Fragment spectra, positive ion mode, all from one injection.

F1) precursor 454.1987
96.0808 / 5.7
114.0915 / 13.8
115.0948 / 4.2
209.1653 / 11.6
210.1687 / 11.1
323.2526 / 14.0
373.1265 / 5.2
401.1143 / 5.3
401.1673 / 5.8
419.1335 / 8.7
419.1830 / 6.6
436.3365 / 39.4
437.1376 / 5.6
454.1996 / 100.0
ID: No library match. Formula: undetermined. Small ions: 114.0915 C6H12NO+, 96.0808 C6H10N+. tR 4.4 min.

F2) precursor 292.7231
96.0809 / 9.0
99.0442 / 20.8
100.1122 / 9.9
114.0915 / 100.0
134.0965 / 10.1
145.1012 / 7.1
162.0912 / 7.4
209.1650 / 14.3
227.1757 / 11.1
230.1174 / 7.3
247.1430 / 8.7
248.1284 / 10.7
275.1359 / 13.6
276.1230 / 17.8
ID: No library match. Formula: undetermined. tR 4.4 min.

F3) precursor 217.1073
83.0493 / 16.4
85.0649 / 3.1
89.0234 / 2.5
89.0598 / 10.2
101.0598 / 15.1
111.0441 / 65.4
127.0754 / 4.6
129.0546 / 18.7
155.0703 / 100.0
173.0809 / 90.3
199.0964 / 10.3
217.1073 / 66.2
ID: Tentatively Lactone G (AA-DEG), O=C1CCCCC(=O)OCCOCCO1 (C10H16O5, [M+H]+). Confidence 0.63. tR 4.6 min.
Peak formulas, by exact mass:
- 83.0493 C5H7O+
- 89.0598 C4H9O2+
- 101.0598 C5H9O2+
- 111.0441 C6H7O2+
- 127.0754 C7H11O2+
- 129.0546 C6H9O3+
- 155.0703 C8H11O3+
- 173.0809 C8H13O4+
- 199.0964 C10H15O4+
- 217.1073 C10H17O5+ precursor
Candidates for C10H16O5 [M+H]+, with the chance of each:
- 0.63 Lactone G (AA-DEG), O=C1CCCCC(=O)OCCOCCO1
- 0.37 none of these

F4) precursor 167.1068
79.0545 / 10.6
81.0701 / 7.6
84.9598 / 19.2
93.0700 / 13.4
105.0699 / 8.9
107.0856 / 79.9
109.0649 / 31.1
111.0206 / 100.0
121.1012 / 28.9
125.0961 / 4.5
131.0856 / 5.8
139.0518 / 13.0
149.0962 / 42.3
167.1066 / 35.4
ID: The ion is C10H15O2+. May be an in-source fragment. Confidence 1.00. tR 4.7 min.
Peak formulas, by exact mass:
- 79.0545 C6H7+
- 81.0701 C6H9+
- 93.0700 C7H9+
- 105.0699 C8H9+
- 107.0856 C8H11+
- 109.0649 C7H9O+
- 121.1012 C9H13+
- 125.0961 C8H13O+
- 131.0856 C10H11+
- 149.0962 C10H13O+
- 167.1066 C10H15O2+ precursor

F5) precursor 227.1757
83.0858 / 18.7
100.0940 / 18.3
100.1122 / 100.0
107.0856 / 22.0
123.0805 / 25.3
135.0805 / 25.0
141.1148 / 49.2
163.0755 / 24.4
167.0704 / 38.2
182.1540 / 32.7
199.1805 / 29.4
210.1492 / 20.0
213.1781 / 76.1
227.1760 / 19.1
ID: Tentatively 1,8-diazacyclotetradecane-2,7-dione, O=C1CCCCC(=O)NCCCCCCN1 (C12H22N2O2, [M+H]+). Confidence 0.51. tR 4.7 min.
Peak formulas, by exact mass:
- 83.0858 C6H11+
- 100.1122 C6H14N+
- 107.0856 C8H11+
- 123.0805 C8H11O+
- 135.0805 C9H11O+
- 182.1540 C11H20NO+
- 199.1805 C11H23N2O+
- 210.1492 C12H20NO2+
- 227.1760 C12H23N2O2+ precursor
Candidates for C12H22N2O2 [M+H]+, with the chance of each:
- 0.51 1,8-diazacyclotetradecane-2,7-dione, O=C1CCCCC(=O)NCCCCCCN1
- 0.49 none of these

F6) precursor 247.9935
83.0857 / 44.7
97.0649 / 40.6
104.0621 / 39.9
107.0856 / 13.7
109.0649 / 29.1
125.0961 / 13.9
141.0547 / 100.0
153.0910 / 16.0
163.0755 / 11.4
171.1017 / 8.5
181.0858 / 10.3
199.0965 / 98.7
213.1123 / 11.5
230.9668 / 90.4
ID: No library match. Formula: undetermined. Mass differences fit NH3 to 230.9668. tR 4.7 min.

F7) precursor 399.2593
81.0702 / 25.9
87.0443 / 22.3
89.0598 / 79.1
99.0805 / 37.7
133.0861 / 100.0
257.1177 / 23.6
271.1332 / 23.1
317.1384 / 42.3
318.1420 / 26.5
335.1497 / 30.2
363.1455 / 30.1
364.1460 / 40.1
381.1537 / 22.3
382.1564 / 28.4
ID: C18H39O9+; most likely C18H38O9 as [M+H]+. No structure assigned. Likely class: Organooxygen compounds. Confidence 0.89. tR 4.8 min.
Peak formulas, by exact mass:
- 81.0702 C6H9+
- 87.0443 C4H7O2+
- 89.0598 C4H9O2+
- 99.0805 C6H11O+
- 133.0861 C6H13O3+

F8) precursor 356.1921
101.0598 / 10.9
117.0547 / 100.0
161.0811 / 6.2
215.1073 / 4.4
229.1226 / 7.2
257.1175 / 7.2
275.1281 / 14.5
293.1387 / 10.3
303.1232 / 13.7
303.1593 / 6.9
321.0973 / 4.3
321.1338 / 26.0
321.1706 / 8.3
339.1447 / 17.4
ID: [M+NH4]+ of C14H26O9; a weak lead is COC(=O)COCCOCCOCCOCCOCC(=O)OC or something close to it. Confidence 0.51. tR 4.8 min.
Peak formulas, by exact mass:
- 101.0598 C5H9O2+
- 117.0547 C5H9O3+
- 161.0811 C7H13O4+
Candidates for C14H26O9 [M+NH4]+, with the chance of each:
- 0.08 COC(=O)COCCOCCOCCOCCOCC(=O)OC
- 0.05 O=C(O)CCOCCOCCOCCOCCOCCC(=O)O
- 0.87 none of these

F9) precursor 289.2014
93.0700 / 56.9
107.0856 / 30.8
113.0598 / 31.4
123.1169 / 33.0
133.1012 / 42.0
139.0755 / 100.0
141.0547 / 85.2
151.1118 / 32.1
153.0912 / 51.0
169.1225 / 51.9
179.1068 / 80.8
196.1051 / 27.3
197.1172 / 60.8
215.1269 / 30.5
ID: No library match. Formula: undetermined. Small ions: 169.1225 C10H17O2+, 123.1169 C9H15+, 113.0598 C6H9O2+. tR 4.8 min.

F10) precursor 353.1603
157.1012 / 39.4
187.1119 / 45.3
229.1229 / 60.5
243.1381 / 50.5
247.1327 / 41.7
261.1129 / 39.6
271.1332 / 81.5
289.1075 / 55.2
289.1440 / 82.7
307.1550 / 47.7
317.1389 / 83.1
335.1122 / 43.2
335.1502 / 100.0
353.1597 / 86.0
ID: C18H25O7+; most likely C18H24O7 as [M+H]+. No structure assigned. Confidence 0.91. tR 4.8 min.
Peak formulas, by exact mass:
- 157.1012 C12H13+
- 187.1119 C13H15O+
- 229.1229 C15H17O2+
- 243.1381 C16H19O2+
- 247.1327 C15H19O3+
- 261.1129 C15H17O4+
- 271.1332 C17H19O3+
- 289.1075 C16H17O5+
- 289.1440 C17H21O4+
- 307.1550 C17H23O5+
- 317.1389 C18H21O5+
- 353.1597 C18H25O7+ precursor
Candidates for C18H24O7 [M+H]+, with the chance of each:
- 0.11 CC(O)C1OC(=O)CC2C1CC1OC(=O)C3(C)C(O)C4OC4C2(C)C13 (in silico)
- 0.06 C=C(C)C1C2OC(=O)C1C1(O)C3OC3C3(CCC(C)(O)O3)C1(C)C2O
- 0.03 COC(=O)C1=CCC23CCC(C(C)(CCC(=O)O)OC2=O)C3(O)CC1
- 0.80 none of these

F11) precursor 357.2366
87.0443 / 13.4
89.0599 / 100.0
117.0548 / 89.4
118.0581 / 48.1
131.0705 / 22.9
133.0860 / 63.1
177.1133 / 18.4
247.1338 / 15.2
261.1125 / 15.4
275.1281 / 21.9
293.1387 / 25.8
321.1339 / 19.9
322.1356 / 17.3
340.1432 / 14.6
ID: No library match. Formula: undetermined. Small ions: 133.0860 C6H13O3+, 131.0705 C6H11O3+, 117.0548 C5H9O3+, 89.0599 C4H9O2+, 87.0443 C4H7O2+. Commonly read as 133.0860 (polyethylene glycol unit), 89.0599 (polyethylene glycol unit), though other structures fit. tR 4.9 min.

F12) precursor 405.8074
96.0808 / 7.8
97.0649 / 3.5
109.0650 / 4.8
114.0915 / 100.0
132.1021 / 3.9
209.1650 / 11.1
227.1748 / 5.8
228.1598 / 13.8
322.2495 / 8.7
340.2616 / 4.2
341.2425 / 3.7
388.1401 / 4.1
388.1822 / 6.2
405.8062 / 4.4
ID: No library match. Formula: undetermined. Small ions: 114.0915 C6H12NO+, 96.0808 C6H10N+. tR 5.0 min.

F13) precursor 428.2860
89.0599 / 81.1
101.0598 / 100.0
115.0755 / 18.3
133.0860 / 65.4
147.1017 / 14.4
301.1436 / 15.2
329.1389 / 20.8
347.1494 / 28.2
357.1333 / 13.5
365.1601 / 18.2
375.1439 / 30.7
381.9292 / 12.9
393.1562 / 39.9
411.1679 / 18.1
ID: Best ion formula, uncertain: C19H42NO9+. This spectrum alone may not be enough to confirm it. Confidence 0.59. tR 5.0 min.
Peak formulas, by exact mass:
- 89.0599 C4H9O2+
- 101.0598 C5H9O2+
- 115.0755 C6H11O2+
- 133.0860 C6H13O3+
- 147.1017 C7H15O3+
Candidates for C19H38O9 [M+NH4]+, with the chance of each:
- 0.18 C=CCOCCOCCOCCOCCOCCOCCOCCOCCO
- 0.03 C=C(C)OCCOCCOCCOCCOCCOCCOCCOCCO
- 0.79 none of these

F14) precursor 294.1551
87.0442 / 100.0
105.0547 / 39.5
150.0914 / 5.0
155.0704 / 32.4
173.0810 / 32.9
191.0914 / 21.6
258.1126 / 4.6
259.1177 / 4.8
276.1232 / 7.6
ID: Tentatively 3R-[3R-(3R-Hydroxybutyryloxy)-butyryloxy)buteric acid, CC(O)CC(=O)OC(C)CC(=O)OC(C)CC(=O)O (C12H20O7, [M+NH4]+). Confidence 0.70. tR 5.0 min.
Peak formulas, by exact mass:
- 87.0442 C4H7O2+
- 105.0547 C4H9O3+
- 150.0914 C9H12NO+
- 155.0704 C8H11O3+
- 173.0810 C8H13O4+
- 191.0914 C8H15O5+
- 259.1177 C12H19O6+
Candidates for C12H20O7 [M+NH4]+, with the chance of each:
- 0.70 3R-[3R-(3R-Hydroxybutyryloxy)-butyryloxy)buteric acid, CC(O)CC(=O)OC(C)CC(=O)OC(C)CC(=O)O
- 0.30 none of these

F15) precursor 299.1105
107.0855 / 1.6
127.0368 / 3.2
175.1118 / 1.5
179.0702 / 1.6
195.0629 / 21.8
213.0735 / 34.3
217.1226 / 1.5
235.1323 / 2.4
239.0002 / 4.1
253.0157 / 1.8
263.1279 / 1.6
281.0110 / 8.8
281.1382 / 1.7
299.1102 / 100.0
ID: [M+Na]+ of C12H20O7; a weak lead is 3R-[3R-(3R-Hydroxybutyryloxy)-butyryloxy)buteric acid, CC(O)CC(=O)OC(C)CC(=O)OC(C)CC(=O)O or something close to it. Confidence 0.51. tR 5.0 min.
Peak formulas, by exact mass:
- 107.0855 C8H11+
- 127.0368 C4H8NaO3+
- 179.0702 C10H11O3+
- 195.0629 C8H12NaO4+
- 213.0735 C8H14NaO5+
- 299.1102 C12H20NaO7+ precursor
Candidates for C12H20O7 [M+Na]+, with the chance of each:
- 0.22 3R-[3R-(3R-Hydroxybutyryloxy)-butyryloxy)buteric acid, CC(O)CC(=O)OC(C)CC(=O)OC(C)CC(=O)O
- 0.78 none of these

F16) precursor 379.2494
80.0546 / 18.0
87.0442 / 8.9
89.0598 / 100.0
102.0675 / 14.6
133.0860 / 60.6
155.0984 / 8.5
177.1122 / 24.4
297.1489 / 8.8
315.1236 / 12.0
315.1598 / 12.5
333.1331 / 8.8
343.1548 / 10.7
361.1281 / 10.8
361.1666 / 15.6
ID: Best ion formula, uncertain: C22H35O5+. Confidence 0.76. tR 5.0 min.
Peak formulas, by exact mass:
- 87.0442 C4H7O2+

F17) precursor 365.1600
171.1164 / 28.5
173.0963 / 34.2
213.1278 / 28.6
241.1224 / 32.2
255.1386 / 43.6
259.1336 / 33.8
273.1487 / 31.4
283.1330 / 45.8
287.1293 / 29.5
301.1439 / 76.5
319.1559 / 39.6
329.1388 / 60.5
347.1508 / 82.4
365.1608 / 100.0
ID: C19H25O7+; most likely C19H24O7 as [M+H]+. No structure assigned. Confidence 0.89. tR 5.1 min.
Peak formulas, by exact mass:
- 171.1164 C13H15+
- 173.0963 C12H13O+
- 213.1278 C15H17O+
- 241.1224 C16H17O2+
- 255.1386 C17H19O2+
- 259.1336 C16H19O3+
- 273.1487 C17H21O3+
- 283.1330 C18H19O3+
- 301.1439 C18H21O4+
- 329.1388 C19H21O5+
- 365.1608 C19H25O7+ precursor

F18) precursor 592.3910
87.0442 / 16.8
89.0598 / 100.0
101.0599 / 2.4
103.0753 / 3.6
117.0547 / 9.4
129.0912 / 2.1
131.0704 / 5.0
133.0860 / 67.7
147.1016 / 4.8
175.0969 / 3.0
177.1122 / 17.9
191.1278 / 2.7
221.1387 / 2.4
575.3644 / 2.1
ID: C26H58NO13+; most likely C26H54O13 as [M+NH4]+. No structure assigned. Confidence 0.76. tR 5.1 min.
Peak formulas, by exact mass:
- 87.0442 C4H7O2+
- 89.0598 C4H9O2+
- 117.0547 C5H9O3+
- 131.0704 C6H11O3+
- 133.0860 C6H13O3+
- 147.1016 C7H15O3+
- 177.1122 C8H17O4+
Candidates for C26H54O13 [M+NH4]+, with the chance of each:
- 0.43 CCOCCOCCOCCOCCOCCOCCOCCOCCOCCOCCOCCOCCO
- 0.05 OCCOCCOCCOCCOCCOCCCCOCCOCCOCCOCCOCCOCCO
- 0.52 none of these

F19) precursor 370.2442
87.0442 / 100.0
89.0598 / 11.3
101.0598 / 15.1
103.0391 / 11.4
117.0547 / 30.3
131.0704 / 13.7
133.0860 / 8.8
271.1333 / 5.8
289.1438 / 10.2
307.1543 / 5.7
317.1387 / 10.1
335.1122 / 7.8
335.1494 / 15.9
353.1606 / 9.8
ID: Best ion formula, uncertain: C16H36NO8+. Confidence 0.56. tR 5.1 min.
Peak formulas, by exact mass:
- 87.0442 C4H7O2+
- 89.0598 C4H9O2+
- 101.0598 C5H9O2+
- 103.0391 C4H7O3+
- 117.0547 C5H9O3+
- 131.0704 C6H11O3+
- 133.0860 C6H13O3+

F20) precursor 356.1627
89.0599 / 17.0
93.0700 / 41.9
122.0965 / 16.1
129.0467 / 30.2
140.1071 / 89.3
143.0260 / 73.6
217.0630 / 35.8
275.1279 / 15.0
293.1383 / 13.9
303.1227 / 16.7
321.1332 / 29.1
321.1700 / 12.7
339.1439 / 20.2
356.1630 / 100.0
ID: Probably not a sample metabolite as such: calcium adduct ion, CaC15H28N2O5+. Confidence 0.60. tR 5.2 min.

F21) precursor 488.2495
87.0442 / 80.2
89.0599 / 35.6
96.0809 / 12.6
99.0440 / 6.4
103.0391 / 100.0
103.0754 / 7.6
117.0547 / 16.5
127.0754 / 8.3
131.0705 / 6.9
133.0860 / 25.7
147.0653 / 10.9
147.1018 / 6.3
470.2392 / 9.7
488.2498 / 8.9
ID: The ion is C23H38NO10+. This scan alone may not settle the call. Confidence 0.96. tR 5.2 min.
Peak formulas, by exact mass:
- 87.0442 C4H7O2+
- 89.0599 C4H9O2+
- 96.0809 C6H10N+
- 99.0440 C5H7O2+
- 103.0391 C4H7O3+
- 103.0754 C5H11O2+
- 117.0547 C5H9O3+
- 127.0754 C7H11O2+
- 131.0705 C6H11O3+
- 133.0860 C6H13O3+
- 147.0653 C6H11O4+
- 147.1018 C7H15O3+
- 470.2392 C23H36NO9+
- 488.2498 C23H38NO10+ precursor

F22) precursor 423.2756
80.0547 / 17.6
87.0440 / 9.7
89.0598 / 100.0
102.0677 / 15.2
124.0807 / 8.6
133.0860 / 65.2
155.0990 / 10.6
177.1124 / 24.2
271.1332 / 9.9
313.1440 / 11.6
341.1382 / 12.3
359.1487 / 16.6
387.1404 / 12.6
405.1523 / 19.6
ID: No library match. Formula candidates: C24H39O6+ (45% of fragment height). Small ions: 133.0860 C6H13O3+, 89.0598 C4H9O2+, 87.0440 C4H7O2+. Commonly read as 133.0860 (polyethylene glycol unit), 89.0598 (polyethylene glycol unit), though other structures fit. tR 5.2 min.

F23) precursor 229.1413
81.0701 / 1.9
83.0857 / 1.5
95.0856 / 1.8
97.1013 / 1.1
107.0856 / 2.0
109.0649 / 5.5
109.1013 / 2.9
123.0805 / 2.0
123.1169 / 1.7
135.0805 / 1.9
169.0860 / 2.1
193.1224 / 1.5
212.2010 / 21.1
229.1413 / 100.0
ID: The ion is C10H22NaO4+. Another ion of the same compound would help confirm this. tR 5.3 min.

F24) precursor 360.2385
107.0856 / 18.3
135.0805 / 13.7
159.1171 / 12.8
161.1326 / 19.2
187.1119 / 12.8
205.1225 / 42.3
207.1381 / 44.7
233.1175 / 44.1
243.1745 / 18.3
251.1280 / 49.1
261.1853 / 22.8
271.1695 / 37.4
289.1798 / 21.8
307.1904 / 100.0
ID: C18H34NO6+; most likely C18H30O6 as [M+NH4]+. No structure assigned. Confidence 0.89. tR 5.3 min.
Peak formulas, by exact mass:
- 107.0856 C8H11+
- 135.0805 C9H11O+
- 159.1171 C12H15+
- 161.1326 C12H17+
- 187.1119 C13H15O+
- 243.1745 C17H23O+
- 261.1853 C17H25O2+
- 271.1695 C18H23O2+
- 289.1798 C18H25O3+
- 307.1904 C18H27O4+

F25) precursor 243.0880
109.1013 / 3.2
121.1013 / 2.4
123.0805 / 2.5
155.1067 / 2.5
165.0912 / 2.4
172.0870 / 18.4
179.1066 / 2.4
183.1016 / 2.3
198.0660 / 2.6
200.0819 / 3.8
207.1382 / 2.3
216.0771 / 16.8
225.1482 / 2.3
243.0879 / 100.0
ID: Tentatively lumichrome, Cc1cc2nc3[nH]c(=O)[nH]c(=O)c3nc2cc1C (C12H10N4O2, [M+H]+). Confidence 0.56. tR 5.3 min.
Peak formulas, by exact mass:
- 172.0870 C10H10N3+
- 198.0660 C11H8N3O+
- 200.0819 C11H10N3O+
- 216.0771 C11H10N3O2+
- 243.0879 C12H11N4O2+ precursor
Candidates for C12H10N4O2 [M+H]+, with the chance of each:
- 0.56 lumichrome, Cc1cc2nc3[nH]c(=O)[nH]c(=O)c3nc2cc1C
- 0.05 Cc1cc(C)c2nc3c(=O)[nH][nH]c(=O)c3nc2c1
- 0.39 none of these

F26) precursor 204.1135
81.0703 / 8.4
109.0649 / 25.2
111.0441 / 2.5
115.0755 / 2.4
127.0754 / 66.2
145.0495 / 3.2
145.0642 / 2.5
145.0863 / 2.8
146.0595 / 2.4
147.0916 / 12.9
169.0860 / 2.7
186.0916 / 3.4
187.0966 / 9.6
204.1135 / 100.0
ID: Best ion formula, uncertain: C11H14N3O+. This scan alone may not settle the call. tR 5.4 min.

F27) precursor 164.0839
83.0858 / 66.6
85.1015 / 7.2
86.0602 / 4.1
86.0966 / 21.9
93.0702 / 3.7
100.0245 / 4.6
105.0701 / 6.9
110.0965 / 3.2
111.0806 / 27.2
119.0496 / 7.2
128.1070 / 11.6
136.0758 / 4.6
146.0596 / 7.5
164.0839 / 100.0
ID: Best ion formula, uncertain: C7H15ClNO+. Confidence 0.59. tR 5.5 min.
Peak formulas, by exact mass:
- 83.0858 C6H11+
- 85.1015 C6H13+
- 86.0602 C4H8NO+
- 86.0966 C5H12N+
- 110.0965 C7H12N+
- 128.1070 C7H14NO+
- 164.0839 C7H15ClNO+ precursor
Candidates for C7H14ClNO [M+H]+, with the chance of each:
- 0.23 7-chloroheptanamide, NC(=O)CCCCCCCl
- 0.77 none of these

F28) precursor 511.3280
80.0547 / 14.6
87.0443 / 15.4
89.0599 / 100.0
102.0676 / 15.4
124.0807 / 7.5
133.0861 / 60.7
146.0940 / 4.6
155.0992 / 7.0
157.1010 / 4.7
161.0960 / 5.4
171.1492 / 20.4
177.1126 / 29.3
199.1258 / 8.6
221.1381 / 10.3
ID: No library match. Formula candidates: C28H47O8+ (76% of fragment height). Small ions: 171.1492 C9H19N2O+, 133.0861 C6H13O3+, 89.0599 C4H9O2+, 87.0443 C4H7O2+. Commonly read as 133.0861 (polyethylene glycol unit), 89.0599 (polyethylene glycol unit), though other structures fit. tR 5.6 min.

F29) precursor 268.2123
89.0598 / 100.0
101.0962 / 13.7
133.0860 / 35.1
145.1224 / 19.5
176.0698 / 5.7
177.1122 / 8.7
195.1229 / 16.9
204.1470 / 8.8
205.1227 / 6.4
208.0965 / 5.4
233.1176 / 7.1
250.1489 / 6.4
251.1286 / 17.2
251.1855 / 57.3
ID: Tentatively Tetraethyleneglycol monobutyl ether, CCCCOCCOCCOCCOCCO (C12H26O5, [M+NH4]+). Confidence 0.68. tR 5.7 min.
Peak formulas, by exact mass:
- 89.0598 C4H9O2+
- 101.0962 C6H13O+
- 133.0860 C6H13O3+
- 145.1224 C8H17O2+
- 195.1229 C8H19O5+
- 251.1855 C12H27O5+
Candidates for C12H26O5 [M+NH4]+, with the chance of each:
- 0.68 Tetraethyleneglycol monobutyl ether, CCCCOCCOCCOCCOCCO
- 0.32 none of these

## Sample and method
Source given for the study: environmental samples
MS platform: Q Exactive
Preparation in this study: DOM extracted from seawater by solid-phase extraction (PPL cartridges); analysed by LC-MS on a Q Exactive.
Extract: solid-phase extraction (PPL)
Material: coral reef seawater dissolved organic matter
Method: Q Exactive LC-MS
Setting: coral reef
Study: DOM - Curacao Coral Reef
